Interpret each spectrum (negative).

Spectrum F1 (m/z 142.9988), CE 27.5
53.0031:16[C3HO- (loss of C2H2O4)] 55.0186:2[C3H3O- (loss of C2O4)] 59.0137:7[C2H3O2- (loss of C3O3)] 68.9983:3[C3HO2- (loss of C2H2O3)] 69.0346:2 70.0249:8 70.0292:4 71.0139:35[C3H3O2- (loss of C2O3)] 80.9983:2[C4HO2- (loss of CH2O3)] 85.0296:5 87.0087:12[C3H3O3- (loss of C2O2)] 92.0046:2 96.9934:15[C4HO3- (loss of CH2O2)] 97.0301:2 99.0453:2 112.9882:21[C4HO4- (loss of CH2O)] 115.0037:6[C4H3O4- (loss of CO)] 124.9882:44 125.9921:5 140.9731:2 140.9831:8 142.9988:100[C5H3O5- (precursor)]
Which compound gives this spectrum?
Best ion formula, uncertain: C5H3O5-. The call may need more than this one scan. (p = 0.73).

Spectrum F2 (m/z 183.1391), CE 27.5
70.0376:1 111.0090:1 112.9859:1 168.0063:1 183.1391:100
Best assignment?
Best ion formula, uncertain: C11H19O2-.

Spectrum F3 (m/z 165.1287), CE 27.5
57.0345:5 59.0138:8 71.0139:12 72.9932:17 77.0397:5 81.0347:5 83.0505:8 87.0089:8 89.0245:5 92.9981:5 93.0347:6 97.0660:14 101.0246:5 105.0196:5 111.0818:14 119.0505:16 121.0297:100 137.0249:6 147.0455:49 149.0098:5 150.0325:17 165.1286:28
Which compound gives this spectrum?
Ion C11H17O-, likely [M-H]- of C11H18O; structure open. Some main peaks are unassigned, so the spectrum may be mixed.

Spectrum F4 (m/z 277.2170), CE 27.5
59.0138:6[C2H3O2-] 71.0139:1[C3H3O2-] 89.0032:1 160.9873:1 205.1594:1[C14H21O- (loss of C4H8O)] 233.1909:1[C16H25O- (loss of C2H4O)] 235.1327:1 259.2056:1 277.2169:100[C18H29O2- (precursor)]
Which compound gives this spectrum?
Ion C18H29O2-, likely [M-H]- of C18H30O2; structure open. Class: Fatty Acyls. (p = 0.98).

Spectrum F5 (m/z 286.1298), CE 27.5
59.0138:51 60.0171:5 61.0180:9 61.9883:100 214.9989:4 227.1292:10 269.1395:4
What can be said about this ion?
Candidate ion formulas, none certain: C13H20NO6- (score 0.61, explains 55%). Assuming C13H20NO6-: peaks explained: 227.1292 C12H19O4-, 59.0138 C2H3O2-.

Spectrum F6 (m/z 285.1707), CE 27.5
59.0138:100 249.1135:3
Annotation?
Low-mass fragments fit 59.0138 C2H3O2-. Candidate ion formulas, none certain: C15H25O5- (score 0.66, explains 48%). The first would be C15H26O5 as [M-H]-.

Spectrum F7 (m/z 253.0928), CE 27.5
59.0138:100[C2H3O2-] 61.9883:42 193.0719:5[C7H13O6- (loss of C2H4O2)]
Identity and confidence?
Best ion formula, uncertain: C9H17O8-. (p = 0.57).

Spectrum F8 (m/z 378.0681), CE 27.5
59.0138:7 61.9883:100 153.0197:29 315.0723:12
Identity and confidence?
Low-mass fragments fit 59.0138 C2H3O2-. Candidate ion formulas, none certain: C13H16NO12- (score 0.47, explains 88%).

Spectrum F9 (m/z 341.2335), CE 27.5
59.0138:5[C2H3O2-] 69.0345:3[C4H5O-] 71.0138:3[C3H3O2-] 83.0502:1[C5H7O-] 84.0218:3 89.0245:2[C3H5O3-] 97.0296:1[C5H5O2-] 97.0660:11[C6H9O-] 99.0453:1[C5H7O2-] 125.0973:1[C8H13O-] 137.0973:1[C9H13O-] 165.1286:1[C11H17O-] 171.1029:12[C9H15O3-] 193.1234:15[C12H17O2-] 211.1341:3[C12H19O3-] 221.1179:1 225.1496:19[C13H21O3-] 226.1533:1 243.1600:8[C13H23O4- (loss of C6H10O)] 253.1449:1[C14H21O4- (loss of C5H12O)] 291.1967:1[C18H27O3- (loss of CH6O2)] 341.2333:100[C19H33O5- (precursor)]
Best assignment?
A weak lead: FA 18:2;O3 methyl ester, C19H34O5, [M-H]-. (p = 0.57).

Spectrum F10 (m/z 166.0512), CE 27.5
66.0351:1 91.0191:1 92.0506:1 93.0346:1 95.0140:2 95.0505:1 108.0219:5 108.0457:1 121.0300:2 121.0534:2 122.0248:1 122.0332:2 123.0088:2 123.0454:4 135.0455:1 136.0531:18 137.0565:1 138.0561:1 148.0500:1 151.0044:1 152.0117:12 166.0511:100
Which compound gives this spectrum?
Ion C8H8NO3-, likely [M-H]- of C8H9NO3; structure open.

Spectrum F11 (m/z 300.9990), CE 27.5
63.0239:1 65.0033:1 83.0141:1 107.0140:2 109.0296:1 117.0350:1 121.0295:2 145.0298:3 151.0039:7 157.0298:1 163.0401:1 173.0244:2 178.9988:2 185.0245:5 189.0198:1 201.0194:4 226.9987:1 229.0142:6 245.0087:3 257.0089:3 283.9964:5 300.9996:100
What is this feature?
Composition C14H5O8-; not identified further. (p = 1.00).

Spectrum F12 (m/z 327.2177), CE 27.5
155.1442:4[C10H19O-] 183.1391:6[C11H19O2-] 199.1342:6[C11H19O3-] 211.1340:5[C12H19O3-] 227.1289:3 229.1444:100[C12H21O4- (loss of C6H10O)] 230.1478:6 309.2070:8[C18H29O4- (loss of H2O)] 327.2177:7[C18H31O5- (precursor)]
Which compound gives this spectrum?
Ion C18H31O5-, likely [M-H]- of C18H32O5; structure open. Class: Fatty Acyls. (p = 0.99).

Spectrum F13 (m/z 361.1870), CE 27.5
59.0138:98[C2H3O2-] 71.0139:6[C3H3O2-] 101.0245:3 199.1339:8[C11H19O3-] 209.1183:100[C12H17O3-] 210.1214:7 227.1290:6[C12H19O4-] 361.1872:36[C17H29O8- (precursor)]
What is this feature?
Best ion formula, uncertain: C17H29O8-. (p = 0.57).

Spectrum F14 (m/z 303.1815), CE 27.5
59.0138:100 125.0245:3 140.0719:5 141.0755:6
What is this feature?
Low-mass fragments fit 59.0138 C2H3O2-. Candidate ion formulas, none certain: C15H27O6- (score 0.67, explains 73%). The first would be C15H28O6 as [M-H]-.

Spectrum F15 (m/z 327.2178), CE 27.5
58.0060:2 59.0138:3[C2H3O2-] 97.0661:2[C6H9O-] 111.0817:9[C7H11O-] 127.0767:1 169.1235:6[C10H17O2-] 181.1234:2[C11H17O2-] 197.1184:48[C11H17O3-] 198.1216:3 199.1341:8[C11H19O3-] 211.1340:7[C12H19O3-] 269.0820:2 291.1962:3[C18H27O3- (loss of 2 H2O)] 297.0764:3 297.9757:1 309.2069:2[C18H29O4- (loss of H2O)] 312.1008:2 312.9981:2 327.2175:100[C18H31O5- (precursor)]
What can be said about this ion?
Ion C18H31O5-, likely [M-H]- of C18H32O5; structure open. Class: Fatty Acyls. (p = 0.99).

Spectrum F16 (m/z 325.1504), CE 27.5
59.0138:100[C2H3O2-] 71.0139:5[C3H3O2-] 101.0246:5[C4H5O3-] 119.0505:4 161.0459:5[C6H9O5-] 163.0406:3 265.1290:11[C11H21O7- (loss of C2H4O2)]
What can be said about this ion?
Ion C13H25O9-, likely [M+CH3COO]- of C11H22O7; structure open. (p = 0.86).

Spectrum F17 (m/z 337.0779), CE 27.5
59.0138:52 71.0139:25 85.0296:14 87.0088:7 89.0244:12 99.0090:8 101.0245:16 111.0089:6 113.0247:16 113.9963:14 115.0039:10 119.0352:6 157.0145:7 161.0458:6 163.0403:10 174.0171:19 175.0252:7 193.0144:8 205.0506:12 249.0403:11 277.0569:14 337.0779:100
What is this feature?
Mass differences fit C2H4O2 to 277.0569, C6H10O5 to 175.0252, C6H8O6 to 161.0458, C6H12O6 to 157.0145. Candidate ion formulas, none certain: C12H17O11- (score 0.58, explains 100%); C13H21O6S2- (score 0.37, explains 91%). The first would be C12H18O11 as [M-H]-. Assuming C12H17O11-: fragments: 277.0569 C10H13O9-, 205.0506 C11H9O4-, 193.0144 C9H5O5-, 175.0252 C6H7O6-, 163.0403 C9H7O3-, 161.0458 C6H9O5-, 157.0145 C6H5O5-, 119.0352 C4H7O4-, 115.0039 C4H3O4-, 113.0247 C5H5O3-, 111.0089 C5H3O3-, 101.0245 C4H5O3-, 99.0090 C4H3O3-, 89.0244 C3H5O3-, 87.0088 C3H3O3-, 85.0296 C4H5O2-, 71.0139 C3H3O2-, 59.0138 C2H3O2-. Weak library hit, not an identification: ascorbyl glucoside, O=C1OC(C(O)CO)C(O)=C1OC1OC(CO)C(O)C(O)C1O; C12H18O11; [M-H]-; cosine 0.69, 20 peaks. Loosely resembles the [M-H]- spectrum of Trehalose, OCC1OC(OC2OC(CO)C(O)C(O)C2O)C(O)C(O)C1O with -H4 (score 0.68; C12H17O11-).

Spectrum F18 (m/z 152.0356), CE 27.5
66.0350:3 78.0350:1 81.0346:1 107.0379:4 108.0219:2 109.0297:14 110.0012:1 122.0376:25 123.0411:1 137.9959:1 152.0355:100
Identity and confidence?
Composition C7H6NO3-; not identified further.

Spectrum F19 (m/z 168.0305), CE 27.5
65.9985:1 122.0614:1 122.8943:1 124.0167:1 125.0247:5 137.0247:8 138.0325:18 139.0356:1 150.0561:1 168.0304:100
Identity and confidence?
Ion C7H6NO4-, likely [M-H]- of C7H7NO4; structure open.

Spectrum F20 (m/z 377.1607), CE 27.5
59.0138:4 121.0298:5[C7H5O2-] 122.0376:12[C7H6O2-•] 149.0247:38[C8H5O3-] 150.0325:85[C8H6O3-•] 151.0356:5 164.0482:7 165.0559:100[C9H9O3-] 166.0593:6 180.0433:7 195.0664:58[C10H11O4-] 196.0699:4 314.1155:7 329.1394:21[C19H21O5- (loss of CH4O2)]
Best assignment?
[M-H]- of C20H26O7; best candidate, uncertain: 4,7,9,9'-Tetrahydroxy-3,3'-dimethoxy-8-O-4'-neolignan, COc1cc(C(O)C(CO)Oc2ccc(CCCO)cc2OC)ccc1O. (p = 0.62).
Ranked candidates for C20H26O7 [M-H]-: 4,7,9,9'-Tetrahydroxy-3,3'-dimethoxy-8-O-4'-neolignan, COc1cc(C(O)C(CO)Oc2ccc(CCCO)cc2OC)ccc1O: 0.62; COc1cc(CCCO)ccc1Oc1cc(C(O)CCO)cc(OC)c1O: 0.03; none of these: 0.35

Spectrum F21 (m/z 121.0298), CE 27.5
93.0347:100[C6H5O- (loss of CO)] 94.0300:5 94.0381:5 121.0297:57[C7H5O2- (precursor)]
Identity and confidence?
Ion C7H5O2-, likely [M-H]- of C7H6O2; structure open. (p = 0.76).
Ranked candidates for C7H6O2 [M-H]-: 3-Hydroxybenzaldehyde, O=Cc1cccc(O)c1: 0.41; none of these: 0.59

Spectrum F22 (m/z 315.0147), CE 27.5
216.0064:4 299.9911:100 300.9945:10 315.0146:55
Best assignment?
Tentatively 3-O-methylellagic acid, COc1c(O)cc2c(=O)oc3c(O)c(O)cc4c(=O)oc1c2c34 or a related isomer (C15H8O8, [M-H]-). (p = 0.51).
Ranked candidates for C15H8O8 [M-H]-: 3-O-methylellagic acid, COc1c(O)cc2c(=O)oc3c(O)c(O)cc4c(=O)oc1c2c34: 0.28; COc1cc2c(=O)oc3c(O)c(O)cc4c(=O)oc(c1O)c2c34: 0.11; COc1c(O)cc2oc(=O)c3cc(O)c(O)c4oc(=O)c1c2c43 (in silico): 0.07; none of these: 0.54

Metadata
Species named by the depositors: Quercus aliena var. acutiserrata
MS platform: Q Exactive
Project: Reference metabolome of Quercus aliena var. acutiserrata, several tissues, redundant spectra removed
